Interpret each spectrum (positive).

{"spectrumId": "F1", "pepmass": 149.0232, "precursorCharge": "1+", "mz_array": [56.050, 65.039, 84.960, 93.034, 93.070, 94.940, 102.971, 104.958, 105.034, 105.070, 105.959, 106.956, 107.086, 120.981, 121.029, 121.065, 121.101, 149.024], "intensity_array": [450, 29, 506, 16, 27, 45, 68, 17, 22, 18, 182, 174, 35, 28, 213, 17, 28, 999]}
Best ion formula, uncertain: C8H5O3+.

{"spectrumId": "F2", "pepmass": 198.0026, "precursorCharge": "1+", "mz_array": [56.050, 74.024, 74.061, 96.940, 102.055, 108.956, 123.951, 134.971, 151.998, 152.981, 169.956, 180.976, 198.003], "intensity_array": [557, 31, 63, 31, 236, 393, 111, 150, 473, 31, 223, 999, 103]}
Reads as inorganic or metal-containing ion.

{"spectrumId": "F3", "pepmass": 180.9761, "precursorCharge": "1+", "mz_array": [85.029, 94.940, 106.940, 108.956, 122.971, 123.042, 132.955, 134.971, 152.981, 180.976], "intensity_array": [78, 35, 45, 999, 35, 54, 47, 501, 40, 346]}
Reads as inorganic or metal-containing ion.

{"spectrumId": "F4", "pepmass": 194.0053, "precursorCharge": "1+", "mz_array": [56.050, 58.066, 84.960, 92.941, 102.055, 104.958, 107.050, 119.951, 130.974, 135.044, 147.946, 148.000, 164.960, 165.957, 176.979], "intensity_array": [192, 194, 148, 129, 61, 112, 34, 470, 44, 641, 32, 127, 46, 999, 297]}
Reads as inorganic or metal-containing ion.

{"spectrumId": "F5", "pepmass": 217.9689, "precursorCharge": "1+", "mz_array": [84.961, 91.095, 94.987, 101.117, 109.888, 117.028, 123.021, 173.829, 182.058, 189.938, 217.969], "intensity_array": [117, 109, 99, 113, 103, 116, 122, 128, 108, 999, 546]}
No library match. Candidate ion formulas, none certain: C5H4N3O3S2+ 0.10. Losses from the precursor: C2H4 to 189.938.

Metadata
Instrument: Q Exactive
Preparation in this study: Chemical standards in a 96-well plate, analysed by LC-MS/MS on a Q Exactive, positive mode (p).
Method: Q Exactive, positive mode, LC-MS/MS
Run type: standard
Dataset: MSMS-Chooser - GNPS00006
